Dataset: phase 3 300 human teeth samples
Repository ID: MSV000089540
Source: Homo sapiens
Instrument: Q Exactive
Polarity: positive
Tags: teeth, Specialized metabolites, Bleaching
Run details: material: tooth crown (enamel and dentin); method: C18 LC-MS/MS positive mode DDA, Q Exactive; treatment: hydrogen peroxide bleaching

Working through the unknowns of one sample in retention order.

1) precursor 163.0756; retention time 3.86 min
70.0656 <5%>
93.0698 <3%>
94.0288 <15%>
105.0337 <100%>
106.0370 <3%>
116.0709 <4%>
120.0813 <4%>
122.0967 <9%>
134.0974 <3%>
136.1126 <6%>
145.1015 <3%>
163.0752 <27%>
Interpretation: C10H11O2+; most likely C10H10O2 as [M+H]+. No structure assigned.
Ranked candidates for C10H10O2 [M+H]+: 1-hexa-1,3,5-triynoxybutan-2-ol, C#CC#CC#COCC(O)CC (0.30) | 3-methyl-2,4-benzodioxepine, CC1OC=c2ccccc2=CO1 (0.13) | Benzoylacetone, CC(=O)CC(=O)c1ccccc1 (0.08) | Allyl benzoate, C=CCOC(=O)c1ccccc1 (0.07) | none of these (0.42)
Assigned peaks: m/z 105.0337 C7H5O+ loss of C3H6O | m/z 163.0752 C10H11O2+ (precursor)

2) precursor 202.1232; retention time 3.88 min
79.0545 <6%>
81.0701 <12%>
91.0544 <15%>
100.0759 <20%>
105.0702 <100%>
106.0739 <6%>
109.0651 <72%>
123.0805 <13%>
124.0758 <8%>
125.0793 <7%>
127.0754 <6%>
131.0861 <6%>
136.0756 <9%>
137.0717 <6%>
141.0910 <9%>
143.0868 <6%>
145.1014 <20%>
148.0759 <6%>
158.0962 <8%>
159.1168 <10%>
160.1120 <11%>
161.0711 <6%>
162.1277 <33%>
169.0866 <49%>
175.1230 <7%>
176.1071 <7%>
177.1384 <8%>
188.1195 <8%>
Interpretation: Ion formula probably C13H16NO+.
Assigned peaks: m/z 79.0545 C6H7+ | m/z 81.0701 C6H9+ | m/z 91.0544 C7H7+ | m/z 100.0759 C5H10NO+ | m/z 105.0702 C8H9+ loss of C5H7NO | m/z 109.0651 C7H9O+ loss of C6H7N | m/z 123.0805 C8H11O+ loss of C5H5N | m/z 124.0758 C7H10NO+ loss of C6H6 | m/z 131.0861 C10H11+ loss of C3H5NO | m/z 136.0756 C8H10NO+ loss of C5H6 | m/z 143.0868 C11H11+ loss of C2H5NO | m/z 145.1014 C11H13+ loss of C2H3NO | m/z 148.0759 C9H10NO+ loss of C4H6 | m/z 158.0962 C11H12N+ loss of C2H4O | m/z 159.1168 C12H15+ loss of HNCO | m/z 160.1120 C11H14N+ loss of C2H2O | m/z 176.1071 C11H14NO+ loss of C2H2

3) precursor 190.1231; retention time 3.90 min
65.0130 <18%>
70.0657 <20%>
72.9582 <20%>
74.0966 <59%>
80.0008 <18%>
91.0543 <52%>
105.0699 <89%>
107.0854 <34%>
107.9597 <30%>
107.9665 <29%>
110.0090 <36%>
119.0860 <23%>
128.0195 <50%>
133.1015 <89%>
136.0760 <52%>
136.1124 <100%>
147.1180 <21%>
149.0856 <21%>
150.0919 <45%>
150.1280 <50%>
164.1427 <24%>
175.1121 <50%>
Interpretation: Composition C12H16NO+; not identified further. A better scan would help confirm this.
Assigned peaks: m/z 70.0657 C4H8N+ | m/z 74.0966 C4H12N+ | m/z 91.0543 C7H7+ loss of C5H9NO | m/z 105.0699 C8H9+ loss of C4H7NO | m/z 107.0854 C8H11+ loss of C4H5NO | m/z 119.0860 C9H11+ loss of C3H5NO | m/z 133.1015 C10H13+ loss of C2H3NO | m/z 136.0760 C8H10NO+ loss of C4H6 | m/z 136.1124 C9H14N+ loss of C3H2O | m/z 147.1180 C11H15+ loss of HNCO | m/z 150.0919 C9H12NO+ loss of C3H4

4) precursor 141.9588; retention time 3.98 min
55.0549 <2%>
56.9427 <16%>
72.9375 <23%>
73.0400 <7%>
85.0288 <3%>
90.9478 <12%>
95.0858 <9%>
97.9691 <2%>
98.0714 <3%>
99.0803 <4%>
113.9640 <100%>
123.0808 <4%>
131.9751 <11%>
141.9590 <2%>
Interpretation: Reads as iron adduct ion (FeC3H4NO2+).

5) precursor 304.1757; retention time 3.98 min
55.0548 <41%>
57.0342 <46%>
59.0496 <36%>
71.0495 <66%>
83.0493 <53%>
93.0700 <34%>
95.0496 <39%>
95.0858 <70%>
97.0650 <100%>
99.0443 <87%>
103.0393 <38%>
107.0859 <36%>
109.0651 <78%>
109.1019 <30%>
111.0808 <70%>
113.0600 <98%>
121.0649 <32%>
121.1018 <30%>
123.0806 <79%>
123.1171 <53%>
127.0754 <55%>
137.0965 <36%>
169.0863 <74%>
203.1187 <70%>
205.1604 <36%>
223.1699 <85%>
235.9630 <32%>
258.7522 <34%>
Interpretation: Tentative formulas, best first: C14H26NO6+, score 0.83. Assuming C14H26NO6+: peaks explained: 169.0863 C9H13O3+, 137.0965 C9H13O+, 127.0754 C7H11O2+, 123.1171 C9H15+, 123.0806 C8H11O+, 121.1018 C9H13+, 121.0649 C8H9O+, 113.0600 C6H9O2+, 111.0808 C7H11O+, 109.1019 C8H13+, 109.0651 C7H9O+, 107.0859 C8H11+, 103.0393 C4H7O3+, 99.0443 C5H7O2+, 97.0650 C6H9O+, 95.0858 C7H11+, 95.0496 C6H7O+, 93.0700 C7H9+, 83.0493 C5H7O+, 71.0495 C4H7O+, 59.0496 C3H7O+, 57.0342 C3H5O+, 55.0548 C4H7+. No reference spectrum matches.

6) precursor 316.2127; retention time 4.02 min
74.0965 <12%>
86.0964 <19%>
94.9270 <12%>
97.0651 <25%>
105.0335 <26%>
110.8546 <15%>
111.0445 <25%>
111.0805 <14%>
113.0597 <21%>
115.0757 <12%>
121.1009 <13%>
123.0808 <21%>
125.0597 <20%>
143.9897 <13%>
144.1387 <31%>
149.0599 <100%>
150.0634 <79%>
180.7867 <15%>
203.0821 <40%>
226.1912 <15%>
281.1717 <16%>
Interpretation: Ion formula probably C16H30NO5+.
Assigned peaks: m/z 97.0651 C6H9O+ | m/z 105.0335 C7H5O+ | m/z 111.0445 C6H7O2+ | m/z 111.0805 C7H11O+ | m/z 113.0597 C6H9O2+ | m/z 115.0757 C6H11O2+ | m/z 121.1009 C9H13+ | m/z 123.0808 C8H11O+ | m/z 125.0597 C7H9O2+ | m/z 149.0599 C9H9O2+

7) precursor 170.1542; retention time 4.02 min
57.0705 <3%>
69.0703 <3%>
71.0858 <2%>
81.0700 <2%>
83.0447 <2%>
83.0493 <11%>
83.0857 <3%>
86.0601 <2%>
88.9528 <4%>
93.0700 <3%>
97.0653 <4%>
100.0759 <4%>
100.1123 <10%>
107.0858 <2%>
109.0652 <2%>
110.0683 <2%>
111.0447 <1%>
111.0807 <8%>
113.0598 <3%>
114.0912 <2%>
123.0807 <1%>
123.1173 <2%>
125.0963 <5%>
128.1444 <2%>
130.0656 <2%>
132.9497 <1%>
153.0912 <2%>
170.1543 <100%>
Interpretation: C10H20NO+; most likely C10H19NO as [M+H]+. No structure assigned.
Assigned peaks: m/z 57.0705 C4H9+ | m/z 69.0703 C5H9+ | m/z 71.0858 C5H11+ loss of C5H9NO | m/z 81.0700 C6H9+ loss of C4H11NO | m/z 83.0493 C5H7O+ loss of C5H13N | m/z 83.0857 C6H11+ loss of C4H9NO | m/z 86.0601 C4H8NO+ loss of C6H12 | m/z 93.0700 C7H9+ loss of C3H11NO | m/z 97.0653 C6H9O+ loss of C4H11N | m/z 100.0759 C5H10NO+ loss of C5H10 | m/z 100.1123 C6H14N+ loss of C4H6O | m/z 107.0858 C8H11+ loss of C2H9NO | m/z 111.0807 C7H11O+ loss of C3H9N | m/z 114.0912 C6H12NO+ loss of C4H8 | m/z 123.1173 C9H15+ loss of CH5NO | m/z 125.0963 C8H13O+ loss of C2H7N | m/z 128.1444 C8H18N+ loss of C2H2O | m/z 170.1543 C10H20NO+ (precursor)

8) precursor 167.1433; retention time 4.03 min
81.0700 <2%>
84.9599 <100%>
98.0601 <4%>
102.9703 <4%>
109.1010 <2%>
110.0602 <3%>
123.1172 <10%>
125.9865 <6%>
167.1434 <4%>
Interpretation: Composition C11H19O+; not identified further. Much of the strong signal is not assigned to this ion.

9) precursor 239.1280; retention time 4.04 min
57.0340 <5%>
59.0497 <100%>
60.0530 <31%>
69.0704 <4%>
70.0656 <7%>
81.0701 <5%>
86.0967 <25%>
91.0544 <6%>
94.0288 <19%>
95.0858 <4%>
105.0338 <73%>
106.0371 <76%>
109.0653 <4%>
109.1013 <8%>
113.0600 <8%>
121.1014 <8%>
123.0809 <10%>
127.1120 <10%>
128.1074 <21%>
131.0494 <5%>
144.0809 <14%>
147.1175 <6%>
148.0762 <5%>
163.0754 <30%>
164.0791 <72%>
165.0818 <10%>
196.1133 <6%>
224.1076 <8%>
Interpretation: Fragments with one fitting formula: 147.1175 C11H15+, 144.0809 C10H10N+, 128.1074 C7H14NO+, 127.1120 C8H15O+, 123.0809 C8H11O+, 121.1014 C9H13+, 113.0600 C6H9O2+, 109.1013 C8H13+, 91.0544 C7H7+, 86.0967 C5H12N+, 70.0656 C4H8N+, 59.0497 C3H7O+. Possible markers: 86.0967 (leucine or isoleucine immonium). Formula: undetermined. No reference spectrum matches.

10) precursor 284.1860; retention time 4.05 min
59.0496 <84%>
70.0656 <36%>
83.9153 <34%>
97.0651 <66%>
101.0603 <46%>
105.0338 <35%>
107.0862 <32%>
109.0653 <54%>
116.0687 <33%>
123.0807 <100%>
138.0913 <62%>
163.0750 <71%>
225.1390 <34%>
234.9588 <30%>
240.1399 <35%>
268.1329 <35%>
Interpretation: Ion formula probably C15H26NO4+.
Assigned peaks: m/z 59.0496 C3H7O+ | m/z 70.0656 C4H8N+ | m/z 97.0651 C6H9O+ | m/z 101.0603 C5H9O2+ | m/z 105.0338 C7H5O+ | m/z 107.0862 C8H11+ | m/z 109.0653 C7H9O+ | m/z 123.0807 C8H11O+ | m/z 138.0913 C8H12NO+

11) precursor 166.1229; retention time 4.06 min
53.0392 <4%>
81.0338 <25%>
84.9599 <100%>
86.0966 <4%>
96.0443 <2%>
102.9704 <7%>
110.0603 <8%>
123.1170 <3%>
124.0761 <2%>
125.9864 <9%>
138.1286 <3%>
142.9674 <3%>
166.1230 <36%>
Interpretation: Ion formula probably C10H16NO+. Much of the strong signal is not assigned to this ion.

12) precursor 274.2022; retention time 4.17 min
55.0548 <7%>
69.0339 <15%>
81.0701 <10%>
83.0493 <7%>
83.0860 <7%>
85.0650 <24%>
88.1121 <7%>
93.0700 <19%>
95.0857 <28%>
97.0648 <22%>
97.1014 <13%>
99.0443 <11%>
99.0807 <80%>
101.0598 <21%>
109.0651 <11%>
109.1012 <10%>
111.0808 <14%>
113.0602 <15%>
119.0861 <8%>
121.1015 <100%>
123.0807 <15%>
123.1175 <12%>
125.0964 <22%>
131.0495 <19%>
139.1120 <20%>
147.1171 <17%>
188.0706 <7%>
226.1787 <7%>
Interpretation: C14H28NO4+; most likely C14H24O4 as [M+NH4]+. No structure assigned.
Assigned peaks: m/z 55.0548 C4H7+ | m/z 69.0339 C4H5O+ | m/z 81.0701 C6H9+ | m/z 83.0493 C5H7O+ | m/z 83.0860 C6H11+ | m/z 85.0650 C5H9O+ | m/z 93.0700 C7H9+ | m/z 95.0857 C7H11+ | m/z 97.0648 C6H9O+ | m/z 97.1014 C7H13+ | m/z 99.0443 C5H7O2+ | m/z 99.0807 C6H11O+ | m/z 101.0598 C5H9O2+ | m/z 109.0651 C7H9O+ | m/z 109.1012 C8H13+ | m/z 111.0808 C7H11O+ | m/z 113.0602 C6H9O2+ | m/z 119.0861 C9H11+ | m/z 121.1015 C9H13+ | m/z 123.0807 C8H11O+ | m/z 123.1175 C9H15+ | m/z 125.0964 C8H13O+ | m/z 131.0495 C9H7O+ | m/z 139.1120 C9H15O+ | m/z 147.1171 C11H15+

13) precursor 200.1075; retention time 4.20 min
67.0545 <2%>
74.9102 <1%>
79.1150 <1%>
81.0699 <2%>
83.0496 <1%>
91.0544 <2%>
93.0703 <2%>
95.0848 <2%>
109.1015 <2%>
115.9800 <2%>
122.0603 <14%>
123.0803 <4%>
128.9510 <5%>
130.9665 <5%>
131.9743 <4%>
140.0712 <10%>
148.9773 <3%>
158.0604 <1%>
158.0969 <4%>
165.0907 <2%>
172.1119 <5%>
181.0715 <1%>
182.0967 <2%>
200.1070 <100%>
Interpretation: C13H14NO+; most likely C13H13NO as [M+H]+. No structure assigned. A better scan would help confirm this.
Assigned peaks: m/z 67.0545 C5H7+ | m/z 81.0699 C6H9+ | m/z 83.0496 C5H7O+ | m/z 91.0544 C7H7+ | m/z 93.0703 C7H9+ | m/z 95.0848 C7H11+ | m/z 122.0603 C7H8NO+ loss of C6H6 | m/z 123.0803 C8H11O+ loss of C5H3N | m/z 158.0604 C10H8NO+ loss of C3H6 | m/z 158.0969 C11H12N+ loss of C2H2O | m/z 172.1119 C12H14N+ loss of CO | m/z 182.0967 C13H12N+ loss of H2O | m/z 200.1070 C13H14NO+ (precursor)

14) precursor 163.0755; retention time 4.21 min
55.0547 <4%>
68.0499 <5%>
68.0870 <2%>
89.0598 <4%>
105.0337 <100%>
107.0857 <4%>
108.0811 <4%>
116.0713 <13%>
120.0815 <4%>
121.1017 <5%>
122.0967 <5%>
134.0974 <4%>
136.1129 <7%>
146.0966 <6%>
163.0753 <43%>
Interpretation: C10H11O2+; most likely C10H10O2 as [M+H]+. No structure assigned.
Ranked candidates for C10H10O2 [M+H]+: 3-methyl-2,4-benzodioxepine, CC1OC=c2ccccc2=CO1 (0.30) | Benzoylacetone, CC(=O)CC(=O)c1ccccc1 (0.11) | Allyl benzoate, C=CCOC(=O)c1ccccc1 (0.09) | none of these (0.50)
Assigned peaks: m/z 105.0337 C7H5O+ loss of C3H6O | m/z 163.0753 C10H11O2+ (precursor)

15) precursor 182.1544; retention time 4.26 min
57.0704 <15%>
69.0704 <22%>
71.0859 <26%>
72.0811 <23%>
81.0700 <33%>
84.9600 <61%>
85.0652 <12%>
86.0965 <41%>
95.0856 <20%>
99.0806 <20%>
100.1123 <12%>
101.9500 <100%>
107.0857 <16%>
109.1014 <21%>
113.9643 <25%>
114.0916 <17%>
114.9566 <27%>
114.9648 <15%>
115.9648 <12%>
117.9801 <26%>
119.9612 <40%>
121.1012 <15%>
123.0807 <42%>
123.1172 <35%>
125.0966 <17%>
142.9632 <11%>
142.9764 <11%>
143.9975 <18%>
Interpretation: Ion formula probably C11H20NO+.
Assigned peaks: m/z 57.0704 C4H9+ | m/z 69.0704 C5H9+ | m/z 71.0859 C5H11+ | m/z 72.0811 C4H10N+ | m/z 81.0700 C6H9+ | m/z 85.0652 C5H9O+ loss of C6H11N | m/z 86.0965 C5H12N+ loss of C6H8O | m/z 95.0856 C7H11+ loss of C4H9NO | m/z 99.0806 C6H11O+ loss of C5H9N | m/z 100.1123 C6H14N+ loss of C5H6O | m/z 107.0857 C8H11+ loss of C3H9NO | m/z 109.1014 C8H13+ loss of C3H7NO | m/z 114.0916 C6H12NO+ loss of C5H8 | m/z 121.1012 C9H13+ loss of C2H7NO | m/z 123.0807 C8H11O+ loss of C3H9N | m/z 123.1172 C9H15+ loss of C2H5NO | m/z 125.0966 C8H13O+ loss of C3H7N

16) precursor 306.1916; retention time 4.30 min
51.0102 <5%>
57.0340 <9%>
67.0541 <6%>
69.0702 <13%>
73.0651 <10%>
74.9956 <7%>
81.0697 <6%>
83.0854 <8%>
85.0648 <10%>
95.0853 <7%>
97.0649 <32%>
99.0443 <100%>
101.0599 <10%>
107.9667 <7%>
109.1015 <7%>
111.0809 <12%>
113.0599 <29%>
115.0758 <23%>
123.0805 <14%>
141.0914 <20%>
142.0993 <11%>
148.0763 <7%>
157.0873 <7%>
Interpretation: Tentative formulas, best first: C14H28NO6+, score 0.86. Assuming C14H28NO6+: fragment formulas: 141.0914 C8H13O2+, 123.0805 C8H11O+, 115.0758 C6H11O2+, 113.0599 C6H9O2+, 111.0809 C7H11O+, 109.1015 C8H13+, 101.0599 C5H9O2+, 99.0443 C5H7O2+, 97.0649 C6H9O+, 95.0853 C7H11+, 85.0648 C5H9O+, 83.0854 C6H11+, 81.0697 C6H9+, 73.0651 C4H9O+, 69.0702 C5H9+, 67.0541 C5H7+, 57.0340 C3H5O+. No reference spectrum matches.

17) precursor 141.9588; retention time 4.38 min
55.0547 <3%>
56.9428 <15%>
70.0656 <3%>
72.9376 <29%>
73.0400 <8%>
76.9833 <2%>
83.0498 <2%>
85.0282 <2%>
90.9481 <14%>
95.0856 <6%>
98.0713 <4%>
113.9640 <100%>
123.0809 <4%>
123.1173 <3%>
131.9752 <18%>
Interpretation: Likely inorganic or metal-containing ion.

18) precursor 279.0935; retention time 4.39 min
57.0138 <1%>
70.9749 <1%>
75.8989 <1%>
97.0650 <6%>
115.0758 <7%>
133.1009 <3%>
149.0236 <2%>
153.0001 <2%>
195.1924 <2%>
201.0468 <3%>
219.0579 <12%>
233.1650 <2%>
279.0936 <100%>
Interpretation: Composition C18H16OP+; not identified further.

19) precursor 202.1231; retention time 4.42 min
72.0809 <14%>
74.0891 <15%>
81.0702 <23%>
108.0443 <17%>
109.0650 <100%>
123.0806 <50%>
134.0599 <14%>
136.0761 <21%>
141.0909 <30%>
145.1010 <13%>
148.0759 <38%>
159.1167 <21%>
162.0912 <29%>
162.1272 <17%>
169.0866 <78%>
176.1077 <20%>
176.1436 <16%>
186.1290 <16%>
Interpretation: Mass differences fit HNCO to 159.1167, C5H8 to 134.0599. Fragments with one fitting formula: 159.1167 C12H15+, 145.1010 C11H13+, 136.0761 C8H10NO+, 134.0599 C8H8NO+, 123.0806 C8H11O+, 109.0650 C7H9O+, 108.0443 C6H6NO+, 81.0702 C6H9+. Possible markers: 136.0761 (tyrosine immonium). Formula: undetermined. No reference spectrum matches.
